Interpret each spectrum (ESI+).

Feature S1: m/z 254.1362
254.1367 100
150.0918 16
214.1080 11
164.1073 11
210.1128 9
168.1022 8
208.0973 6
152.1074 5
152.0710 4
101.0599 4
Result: Likely formula C11H21NO4 ([M+Na]+, ion C11H21NNaO4+). This ion alone may not settle the call. tR 152 s.

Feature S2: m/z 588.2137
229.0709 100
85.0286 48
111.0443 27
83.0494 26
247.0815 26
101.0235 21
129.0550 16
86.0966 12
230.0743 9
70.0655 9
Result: Ion formula probably C22H38NO17+. tR 164 s.

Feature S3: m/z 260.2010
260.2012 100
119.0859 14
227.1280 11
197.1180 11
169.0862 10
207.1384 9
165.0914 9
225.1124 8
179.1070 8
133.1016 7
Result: Fragment formulas: 133.1016 C10H13+, 119.0859 C9H11+. Ion formula probably C17H26NO+. tR 192 s.

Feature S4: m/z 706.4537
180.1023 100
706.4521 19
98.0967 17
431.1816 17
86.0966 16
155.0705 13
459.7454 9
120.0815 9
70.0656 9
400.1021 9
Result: Low-mass fragments fit 155.0705 C8H11O3+, 98.0967 C6H12N+, 86.0966 C5H12N+. Commonly read as 86.0966 (leucine or isoleucine immonium), though other structures fit. tR 205 s.

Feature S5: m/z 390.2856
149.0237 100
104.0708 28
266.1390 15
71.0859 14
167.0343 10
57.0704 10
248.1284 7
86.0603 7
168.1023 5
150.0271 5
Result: Low-mass fragments fit 104.0708 C4H10NO2+, 71.0859 C5H11+, 57.0704 C4H9+. tR 205 s.

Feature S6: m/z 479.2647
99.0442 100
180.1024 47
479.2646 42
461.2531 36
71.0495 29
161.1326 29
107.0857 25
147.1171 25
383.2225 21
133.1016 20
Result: Low-mass fragments fit 161.1326 C12H17+, 99.0442 C5H7O2+, 71.0495 C4H7O+. tR 208 s.

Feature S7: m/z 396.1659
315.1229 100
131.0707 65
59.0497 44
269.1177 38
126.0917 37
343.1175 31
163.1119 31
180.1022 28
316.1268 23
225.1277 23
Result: Ion formula probably C19H26NO8+. This scan alone may not settle the call. tR 209 s.

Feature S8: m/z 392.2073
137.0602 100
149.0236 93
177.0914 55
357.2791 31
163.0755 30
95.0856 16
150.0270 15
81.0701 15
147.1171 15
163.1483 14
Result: Assigned ions: 149.0236 C8H5O3+, 137.0602 C8H9O2+. Tentatively Hexahydrocurcumin, COc1cc(CCC(=O)CC(O)CCc2ccc(O)c(OC)c2)ccc1O (C21H26O6, [M+NH4]+). tR 218 s.
Ranked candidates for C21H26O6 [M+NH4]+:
Hexahydrocurcumin, COc1cc(CCC(=O)CC(O)CCc2ccc(O)c(OC)c2)ccc1O, p=0.50
not listed, p=0.50

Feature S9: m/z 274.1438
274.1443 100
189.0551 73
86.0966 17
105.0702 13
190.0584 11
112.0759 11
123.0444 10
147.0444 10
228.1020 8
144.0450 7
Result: Neutral losses: C2H6O to 228.1020. Fragments: 189.0551 C11H9O3+, 105.0702 C8H9+, 86.0966 C5H12N+. Tentatively O=C(C=CC=Cc1ccc(O)c(O)c1)N1CCCCC1 (C16H19NO3, [M+H]+). tR 219 s.
Ranked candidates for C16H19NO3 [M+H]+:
O=C(C=CC=Cc1ccc(O)c(O)c1)N1CCCCC1, p=0.61
not listed, p=0.39

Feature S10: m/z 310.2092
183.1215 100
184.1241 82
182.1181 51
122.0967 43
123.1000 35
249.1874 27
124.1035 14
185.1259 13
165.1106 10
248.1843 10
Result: No confident match or formula. tR 219 s.

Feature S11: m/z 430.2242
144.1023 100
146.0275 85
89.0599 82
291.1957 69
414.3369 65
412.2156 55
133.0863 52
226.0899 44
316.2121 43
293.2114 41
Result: Low-mass fragments fit 144.1023 C7H14NO2+, 133.0863 C6H13O3+, 89.0599 C4H9O2+. Commonly read as 133.0863 (polyethylene glycol unit), 89.0599 (polyethylene glycol unit), though other structures fit. Tentative formulas, best first: C19H37NNaO6S+ 0.12. tR 219 s.

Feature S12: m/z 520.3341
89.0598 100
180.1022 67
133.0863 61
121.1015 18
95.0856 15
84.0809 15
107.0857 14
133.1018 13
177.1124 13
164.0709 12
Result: Fragment formulas: 180.1022 C10H14NO2+, 133.0863 C6H13O3+, 89.0598 C4H9O2+. Ion formula probably C22H50NO12+. Class: Organooxygen compounds. tR 220 s.

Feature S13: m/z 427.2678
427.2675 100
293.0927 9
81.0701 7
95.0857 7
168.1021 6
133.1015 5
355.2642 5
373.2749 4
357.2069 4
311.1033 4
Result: Low-mass fragments fit 133.1015 C10H13+, 95.0857 C7H11+, 81.0701 C6H9+. tR 232 s.

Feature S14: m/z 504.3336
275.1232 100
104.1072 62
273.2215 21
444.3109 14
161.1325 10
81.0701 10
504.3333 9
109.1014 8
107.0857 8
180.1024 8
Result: Ion formula probably C29H46NO6+. This scan alone may not settle the call. Much of the strong signal is not assigned to this ion. tR 234 s.

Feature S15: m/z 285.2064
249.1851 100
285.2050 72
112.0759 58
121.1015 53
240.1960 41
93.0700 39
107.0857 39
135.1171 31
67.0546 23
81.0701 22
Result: Neutral losses: 2 H2O to 249.1851. Low-mass fragments fit 121.1015 C9H13+, 107.0857 C8H11+, 93.0700 C7H9+. tR 237 s.

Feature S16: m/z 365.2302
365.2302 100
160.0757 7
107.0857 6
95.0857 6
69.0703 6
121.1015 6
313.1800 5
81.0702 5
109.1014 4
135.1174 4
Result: The ion is C19H34NaO5+. This ion alone may not settle the call. tR 248 s.

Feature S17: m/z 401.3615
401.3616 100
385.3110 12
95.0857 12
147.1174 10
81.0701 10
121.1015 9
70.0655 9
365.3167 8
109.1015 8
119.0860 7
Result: Low-mass fragments fit 147.1174 C11H15+, 95.0857 C7H11+, 81.0701 C6H9+. tR 250 s.

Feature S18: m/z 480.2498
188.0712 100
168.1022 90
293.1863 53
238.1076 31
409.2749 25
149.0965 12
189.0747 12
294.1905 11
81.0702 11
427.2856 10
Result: Low-mass fragments fit 149.0965 C10H13O+, 81.0702 C6H9+. Tentative formulas, best first: C27H34N3O5+ 0.47. tR 251 s.

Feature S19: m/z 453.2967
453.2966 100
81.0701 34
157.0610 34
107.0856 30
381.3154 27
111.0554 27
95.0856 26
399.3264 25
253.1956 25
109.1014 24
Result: Ion formula probably C24H41N2O6+. This scan alone may not settle the call. tR 254 s.

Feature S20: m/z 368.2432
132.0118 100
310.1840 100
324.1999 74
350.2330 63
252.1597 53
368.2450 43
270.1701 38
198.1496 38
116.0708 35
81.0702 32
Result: Neutral losses: H2O to 350.2330. Fragments: 350.2330 C20H32NO4+, 270.1701 C14H24NO4+, 252.1597 C14H22NO3+. The ion is C20H34NO5+. tR 254 s.

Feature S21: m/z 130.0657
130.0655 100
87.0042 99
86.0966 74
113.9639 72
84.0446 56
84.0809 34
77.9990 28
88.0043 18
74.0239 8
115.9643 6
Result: Ion formula probably C9H8N+. The call may need more than this one scan. Much of the strong signal is not assigned to this ion. tR 255 s.

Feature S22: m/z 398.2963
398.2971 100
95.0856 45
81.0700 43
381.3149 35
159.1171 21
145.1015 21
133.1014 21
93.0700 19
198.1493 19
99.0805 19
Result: Low-mass fragments fit 159.1171 C12H15+, 95.0856 C7H11+, 81.0700 C6H9+. tR 261 s.

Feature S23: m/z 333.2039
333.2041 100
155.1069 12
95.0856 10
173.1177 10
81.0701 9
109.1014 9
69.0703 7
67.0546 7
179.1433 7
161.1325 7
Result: Low-mass fragments fit 173.1177 C9H17O3+, 155.1069 C9H15O2+, 95.0856 C7H11+. tR 265 s.

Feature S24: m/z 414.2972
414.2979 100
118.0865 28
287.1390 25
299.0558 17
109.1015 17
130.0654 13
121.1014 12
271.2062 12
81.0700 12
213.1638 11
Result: Low-mass fragments fit 130.0654 C9H8N+, 118.0865 C5H12NO2+, 109.1015 C8H13+. Commonly read as 130.0654 (indole methylene), though other structures fit. tR 269 s.

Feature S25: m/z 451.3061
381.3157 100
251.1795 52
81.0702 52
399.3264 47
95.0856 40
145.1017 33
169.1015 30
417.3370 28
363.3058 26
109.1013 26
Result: Low-mass fragments fit 145.1017 C11H13+, 95.0856 C7H11+, 81.0702 C6H9+. tR 288 s.

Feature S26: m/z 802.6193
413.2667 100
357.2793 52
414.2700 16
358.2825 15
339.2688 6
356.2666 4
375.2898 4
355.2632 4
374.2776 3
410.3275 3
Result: The ion is C48H84NO8+. This ion alone may not settle the call. tR 298 s.

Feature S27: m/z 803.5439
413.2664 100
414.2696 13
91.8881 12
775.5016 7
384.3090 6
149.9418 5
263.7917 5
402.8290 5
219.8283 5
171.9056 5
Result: Ion formula probably C48H76NaO8+. This ion alone may not settle the call. tR 300 s.

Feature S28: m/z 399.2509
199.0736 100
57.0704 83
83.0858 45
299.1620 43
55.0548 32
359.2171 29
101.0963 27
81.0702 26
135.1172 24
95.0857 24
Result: Main product ions: 199.0736 C6H16O5P+, 83.0858 C6H11+, 57.0704 C4H9+. Tentatively Tri(butoxyethyl)phosphate, CCCCOCCOP(=O)(OCCOCCCC)OCCOCCCC (C18H39O7P, [M+H]+). tR 336 s.
Ranked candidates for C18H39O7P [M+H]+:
Tri(butoxyethyl)phosphate, CCCCOCCOP(=O)(OCCOCCCC)OCCOCCCC, p=0.66
tris[2-(2-methylpropoxy)ethyl] phosphate, CC(C)COCCOP(=O)(OCCOCC(C)C)OCCOCC(C)C, p=0.03
tris(2-butan-2-yloxyethyl) phosphate, CCC(C)OCCOP(=O)(OCCOC(C)CC)OCCOC(C)CC, p=0.03
not listed, p=0.28

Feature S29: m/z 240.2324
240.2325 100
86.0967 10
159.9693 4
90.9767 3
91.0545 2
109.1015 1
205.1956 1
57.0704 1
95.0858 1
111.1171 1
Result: Neutral losses: H2O + NH3 to 205.1956. Peaks explained: 91.0545 C7H7+, 86.0967 C5H12N+. Ion formula probably C15H30NO+. tR 351 s.

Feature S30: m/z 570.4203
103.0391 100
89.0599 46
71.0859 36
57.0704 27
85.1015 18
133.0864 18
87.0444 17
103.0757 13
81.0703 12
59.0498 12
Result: [M+NH4]+ of C28H56O10; a weak lead is CCCCCCCCCCCCOCCOCCOCCOCCOCCOCCOCCOCC(=O)O or something close to it. Class: Carboxylic acids and derivatives. tR 360 s.
Ranked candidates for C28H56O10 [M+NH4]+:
CCCCCCCCCCCCOCCOCCOCCOCCOCCOCCOCCOCC(=O)O, p=0.52
not listed, p=0.48

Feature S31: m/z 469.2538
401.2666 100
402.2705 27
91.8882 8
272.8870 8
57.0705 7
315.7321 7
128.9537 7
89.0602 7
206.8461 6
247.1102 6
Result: Low-mass fragments fit 89.0602 C4H9O2+, 57.0705 C4H9+. tR 392 s.

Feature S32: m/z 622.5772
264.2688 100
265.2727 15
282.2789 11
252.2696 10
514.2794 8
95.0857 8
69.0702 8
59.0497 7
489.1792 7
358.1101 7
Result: Assigned ions: 282.2789 C18H36NO+, 264.2688 C18H34N+, 252.2696 C17H34N+, 95.0857 C7H11+, 69.0702 C5H9+, 59.0497 C3H7O+. Likely formula C39H75NO4 ([M+H]+, ion C39H76NO4+). tR 461 s.

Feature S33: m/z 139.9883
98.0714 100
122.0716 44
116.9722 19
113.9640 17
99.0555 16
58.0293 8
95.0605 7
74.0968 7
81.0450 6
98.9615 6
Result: No confident match or formula. tR 495 s.

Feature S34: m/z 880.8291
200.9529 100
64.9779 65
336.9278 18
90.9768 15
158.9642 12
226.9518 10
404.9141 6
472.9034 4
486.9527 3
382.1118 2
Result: Reads as salt cluster ion (C11H13N2O26Na11K+). tR 500 s.

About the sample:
Source: Homo sapiens
Acquired on: Q Exactive
Study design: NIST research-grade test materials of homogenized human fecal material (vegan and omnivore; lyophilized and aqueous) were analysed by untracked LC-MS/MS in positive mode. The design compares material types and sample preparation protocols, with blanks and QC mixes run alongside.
This injection: treatment: vegan diet; material: feces; material form: lyophilized; extract: methanol-water (1:1); method: Q Exactive, C18 reverse phase, positive mode
Data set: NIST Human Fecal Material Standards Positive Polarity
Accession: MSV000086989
